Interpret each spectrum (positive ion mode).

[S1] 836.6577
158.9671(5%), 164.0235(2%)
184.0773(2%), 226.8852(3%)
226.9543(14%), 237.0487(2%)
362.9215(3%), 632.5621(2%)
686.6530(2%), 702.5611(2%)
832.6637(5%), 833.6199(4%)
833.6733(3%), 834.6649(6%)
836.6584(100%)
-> Ion formula probably C47H91NNaO9+. Another ion of the same compound would help confirm this. It comes off at 10.3 min.

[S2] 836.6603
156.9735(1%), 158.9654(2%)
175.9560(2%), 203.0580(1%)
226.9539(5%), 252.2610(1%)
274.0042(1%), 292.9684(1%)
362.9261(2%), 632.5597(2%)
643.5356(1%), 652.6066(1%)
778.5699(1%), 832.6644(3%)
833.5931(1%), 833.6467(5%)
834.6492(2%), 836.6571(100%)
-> Ion formula probably C47H91NNaO9+. Another ion of the same compound would help confirm this. It comes off at 10.3 min.

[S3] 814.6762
111.1127(4%), 158.9643(5%)
184.0765(11%) C12H10NO+, 200.9557(5%)
216.9205(6%), 252.2750(19%)
253.2793(4%), 264.2022(9%)
264.2677(100%) C18H34N+, 265.2716(22%)
278.2797(5%), 282.2810(8%) C18H36NO+
283.2683(8%), 336.9713(4%)
371.3783(4%), 604.5982(7%) C40H78NO2+
604.6398(4%) C41H82NO+, 616.6006(24%) C41H78NO2+
617.5623(6%), 618.5929(4%)
618.6339(5%), 634.5566(6%) C36H76NO7+
634.5897(8%) C44H76NO+, 635.6283(4%) C42H83O3+
636.6199(4%), 678.5544(13%) C37H76NO9+
678.6066(30%) C42H80NO5+, 679.6020(25%) C46H79O3+
680.6047(4%), 812.4937(12%)
-> Likely formula C47H91NO9 ([M+H]+, ion C47H92NO9+). It comes off at 10.4 min.

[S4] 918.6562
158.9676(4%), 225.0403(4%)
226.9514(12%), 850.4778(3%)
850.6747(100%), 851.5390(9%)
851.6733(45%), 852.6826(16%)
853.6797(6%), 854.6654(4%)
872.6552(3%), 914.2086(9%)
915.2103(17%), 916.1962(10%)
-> Ion formula probably C51H94NNaO9P+. Another ion of the same compound would help confirm this. It comes off at 10.8 min.

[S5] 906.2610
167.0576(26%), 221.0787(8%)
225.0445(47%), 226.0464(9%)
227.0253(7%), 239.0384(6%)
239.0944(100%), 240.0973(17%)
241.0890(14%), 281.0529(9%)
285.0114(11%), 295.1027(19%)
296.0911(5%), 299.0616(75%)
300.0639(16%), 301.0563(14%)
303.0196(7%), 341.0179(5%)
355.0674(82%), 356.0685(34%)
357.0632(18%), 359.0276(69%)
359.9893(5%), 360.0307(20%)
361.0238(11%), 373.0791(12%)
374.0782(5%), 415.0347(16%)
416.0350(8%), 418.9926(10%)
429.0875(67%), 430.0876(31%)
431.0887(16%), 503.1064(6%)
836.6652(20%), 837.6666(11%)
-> Reads as siloxane background ion. It comes off at 10.8 min.

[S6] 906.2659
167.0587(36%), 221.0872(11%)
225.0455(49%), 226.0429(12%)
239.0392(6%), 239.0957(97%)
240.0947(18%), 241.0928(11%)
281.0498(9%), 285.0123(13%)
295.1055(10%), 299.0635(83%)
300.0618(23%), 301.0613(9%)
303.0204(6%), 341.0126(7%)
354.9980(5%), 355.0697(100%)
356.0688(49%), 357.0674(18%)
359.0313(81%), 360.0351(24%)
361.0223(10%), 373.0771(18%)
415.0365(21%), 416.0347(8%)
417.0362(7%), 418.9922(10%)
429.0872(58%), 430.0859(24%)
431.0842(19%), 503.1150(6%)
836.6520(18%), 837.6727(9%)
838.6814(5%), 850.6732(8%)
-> Reads as siloxane background ion. It comes off at 10.9 min.

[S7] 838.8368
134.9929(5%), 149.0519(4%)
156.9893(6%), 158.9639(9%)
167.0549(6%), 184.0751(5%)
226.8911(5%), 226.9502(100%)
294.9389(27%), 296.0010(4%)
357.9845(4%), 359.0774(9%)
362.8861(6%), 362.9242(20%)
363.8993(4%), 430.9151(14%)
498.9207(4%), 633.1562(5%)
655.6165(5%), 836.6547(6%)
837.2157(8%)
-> Likely salt cluster ion: C12H8O20F6Na11+. It comes off at 12.1 min.

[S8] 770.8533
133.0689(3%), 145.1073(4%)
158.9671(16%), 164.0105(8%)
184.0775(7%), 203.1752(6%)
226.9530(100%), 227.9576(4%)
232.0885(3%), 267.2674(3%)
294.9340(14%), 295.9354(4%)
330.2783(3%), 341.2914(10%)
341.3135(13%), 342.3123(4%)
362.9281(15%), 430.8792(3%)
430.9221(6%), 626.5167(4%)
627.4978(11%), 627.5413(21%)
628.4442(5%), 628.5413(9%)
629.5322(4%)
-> Likely salt cluster ion: C11H7O18F6Na10+. A better scan would help confirm this. It comes off at 12.2 min.

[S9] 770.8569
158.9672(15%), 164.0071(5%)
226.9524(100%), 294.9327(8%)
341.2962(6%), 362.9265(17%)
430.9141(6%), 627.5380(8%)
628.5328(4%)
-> Likely salt cluster ion: C11H7O18F6Na10+. It comes off at 12.2 min.

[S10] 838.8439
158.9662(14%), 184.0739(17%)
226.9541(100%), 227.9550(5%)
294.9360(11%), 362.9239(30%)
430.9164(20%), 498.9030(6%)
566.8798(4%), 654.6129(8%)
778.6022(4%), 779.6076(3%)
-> Likely salt cluster ion: C9H8O17F12P2Na7+. It comes off at 12.2 min.

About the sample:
Source given for the study: animalia
Acquired on: maXis
Preparation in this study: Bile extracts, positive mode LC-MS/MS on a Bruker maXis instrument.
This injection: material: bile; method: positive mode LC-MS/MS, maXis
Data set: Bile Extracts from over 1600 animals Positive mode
